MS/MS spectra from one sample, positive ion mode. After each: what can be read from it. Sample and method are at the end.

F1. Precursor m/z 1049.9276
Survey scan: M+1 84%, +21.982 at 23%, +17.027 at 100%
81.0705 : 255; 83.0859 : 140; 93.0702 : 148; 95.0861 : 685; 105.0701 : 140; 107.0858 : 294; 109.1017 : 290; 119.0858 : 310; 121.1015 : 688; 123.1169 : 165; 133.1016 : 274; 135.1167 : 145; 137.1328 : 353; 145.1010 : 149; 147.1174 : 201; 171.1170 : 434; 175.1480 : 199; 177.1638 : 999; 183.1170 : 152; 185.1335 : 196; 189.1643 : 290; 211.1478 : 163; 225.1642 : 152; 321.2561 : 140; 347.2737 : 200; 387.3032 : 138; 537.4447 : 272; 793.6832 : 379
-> Low-mass fragments fit 171.1170 C13H15+, 147.1174 C11H15+, 145.1010 C11H13+, 137.1328 C10H17+, 135.1167 C10H15+, 133.1016 C10H13+, 123.1169 C9H15+, 121.1015 C9H13+, 119.0858 C9H11+, 109.1017 C8H13+, 107.0858 C8H11+, 105.0701 C8H9+, 95.0861 C7H11+, 93.0702 C7H9+, 83.0859 C6H11+, 81.0705 C6H9+. RT 972 s.

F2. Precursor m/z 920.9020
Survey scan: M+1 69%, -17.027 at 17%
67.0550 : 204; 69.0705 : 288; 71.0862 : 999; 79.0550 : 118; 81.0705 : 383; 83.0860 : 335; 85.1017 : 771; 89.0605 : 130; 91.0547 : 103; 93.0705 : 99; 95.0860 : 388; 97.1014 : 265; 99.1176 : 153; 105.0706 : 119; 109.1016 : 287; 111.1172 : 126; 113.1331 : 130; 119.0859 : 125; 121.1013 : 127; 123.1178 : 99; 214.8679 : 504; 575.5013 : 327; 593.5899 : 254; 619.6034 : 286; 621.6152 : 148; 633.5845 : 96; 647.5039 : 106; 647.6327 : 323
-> Ion formula probably C59H118NO5+. RT 972 s.
Peak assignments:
- 67.0550: C5H7+
- 69.0705: C5H9+
- 71.0862: C5H11+
- 79.0550: C6H7+
- 81.0705: C6H9+
- 83.0860: C6H11+
- 85.1017: C6H13+
- 91.0547: C7H7+
- 93.0705: C7H9+
- 95.0860: C7H11+
- 97.1014: C7H13+
- 99.1176: C7H15+
- 105.0706: C8H9+
- 109.1016: C8H13+
- 111.1172: C8H15+
- 113.1331: C8H17+
- 119.0859: C9H11+
- 121.1013: C9H13+
- 123.1178: C9H15+
- 593.5899: C39H77O3+
- 619.6034: C41H79O3+

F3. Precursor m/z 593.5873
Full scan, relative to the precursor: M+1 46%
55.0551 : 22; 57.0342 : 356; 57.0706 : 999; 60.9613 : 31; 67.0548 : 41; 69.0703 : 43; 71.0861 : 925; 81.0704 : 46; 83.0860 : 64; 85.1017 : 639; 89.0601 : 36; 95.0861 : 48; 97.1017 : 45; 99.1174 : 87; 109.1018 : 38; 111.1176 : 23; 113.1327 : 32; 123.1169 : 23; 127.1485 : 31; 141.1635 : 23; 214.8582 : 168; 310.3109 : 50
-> Candidate ion formulas, none certain: C39H77O3+ (score 0.87, explains 86%). Top candidate: [M+H]+ of C39H76O3. Under C39H77O3+: peaks explained: 99.1174 C7H15+, 97.1017 C7H13+, 95.0861 C7H11+, 85.1017 C6H13+, 83.0860 C6H11+, 81.0704 C6H9+, 71.0861 C5H11+, 69.0703 C5H9+, 67.0548 C5H7+, 57.0706 C4H9+, 57.0342 C3H5O+. RT 972 s.

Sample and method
Source: Mus musculus
Acquired on: Thermo Q Exactive HF-X Orbitrap
Strain: C57BL/6J
Genotype: p53 K316P mutant
Extract: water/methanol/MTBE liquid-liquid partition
Material: liver
Method: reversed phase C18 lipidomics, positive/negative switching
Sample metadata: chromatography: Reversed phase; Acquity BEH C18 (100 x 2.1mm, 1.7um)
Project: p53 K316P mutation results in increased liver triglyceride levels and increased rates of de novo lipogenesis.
